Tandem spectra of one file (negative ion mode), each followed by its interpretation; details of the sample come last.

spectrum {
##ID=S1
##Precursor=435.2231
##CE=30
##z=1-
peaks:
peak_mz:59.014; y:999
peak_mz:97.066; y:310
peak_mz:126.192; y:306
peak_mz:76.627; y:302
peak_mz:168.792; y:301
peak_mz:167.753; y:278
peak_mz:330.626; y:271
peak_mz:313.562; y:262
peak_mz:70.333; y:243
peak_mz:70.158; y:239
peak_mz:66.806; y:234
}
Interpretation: Best ion formula, uncertain: C20H35O10-. Much of the strong signal is not assigned to this ion. The spectrum may be mixed. RT = 544 s

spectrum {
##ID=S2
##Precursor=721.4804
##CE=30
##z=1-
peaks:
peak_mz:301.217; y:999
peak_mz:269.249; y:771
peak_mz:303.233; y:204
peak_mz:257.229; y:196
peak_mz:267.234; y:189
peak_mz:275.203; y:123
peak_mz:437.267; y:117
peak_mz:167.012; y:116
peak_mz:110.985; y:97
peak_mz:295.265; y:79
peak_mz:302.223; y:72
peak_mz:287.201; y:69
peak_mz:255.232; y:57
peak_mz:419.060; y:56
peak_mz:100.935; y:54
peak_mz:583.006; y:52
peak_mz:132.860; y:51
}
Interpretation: [M-H]- of C41H71O8P; a weak lead is CCC=CCC=CCC=CCC=CCC=CCCCC(=O)OC(COC(=O)CCCCCCCCCCCCCCCC)COP(=O)(O)OC or something close to it. Likely class: Glycerophospholipids. RT = 544 s.
Ranked candidates for C41H71O8P [M-H]-: CCC=CCC=CCC=CCC=CCC=CCCCC(=O)OC(COC(=O)CCCCCCCCCCCCCCCC)COP(=O)(O)OC 0.38 | CCC=CCC=CCC=CCC=CCCCCC(=O)OC(COC(=O)CCCCCCCC=CCCCCCCCCC)COP(=O)(O)OC 0.06 | CCC=CCC=CCC=CCC=CCC=CCCCC(=O)OCC(COP(=O)(O)OC)OC(=O)CCCCCCCCCCCCCCCC (in silico) 0.05 | other 0.51
Peak assignments: 437.267: C21H42O7P- | 303.233: C20H31O2- | 301.217: C20H29O2- | 287.201: C19H27O2- | 269.249: C17H33O2- | 267.234: C17H31O2- | 255.232: C16H31O2- | 167.012: C4H8O5P- | 110.985: CH4O4P-

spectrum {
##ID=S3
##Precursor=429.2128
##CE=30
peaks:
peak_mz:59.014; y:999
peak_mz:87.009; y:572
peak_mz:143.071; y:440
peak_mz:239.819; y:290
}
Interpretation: Best ion formula, uncertain: C21H33O9-. A better scan would help confirm this. The spectrum may be mixed. RT = 543 s.
Peak assignments: 143.071: C7H11O3- | 87.009: C3H3O3- | 59.014: C2H3O2-

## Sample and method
Source: Caenorhabditis elegans
Acquired on: Thermo Orbitrap ID-X Tribrid
Medium: NGM plates with OP50, 51 mM NaCl
Material: whole worms (day 1 adults)
Method: negative mode lipidomics, C18
Genotype: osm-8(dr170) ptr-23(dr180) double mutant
Time: day 1 adult
Sample: sample source: C.Elegans tissue
Study: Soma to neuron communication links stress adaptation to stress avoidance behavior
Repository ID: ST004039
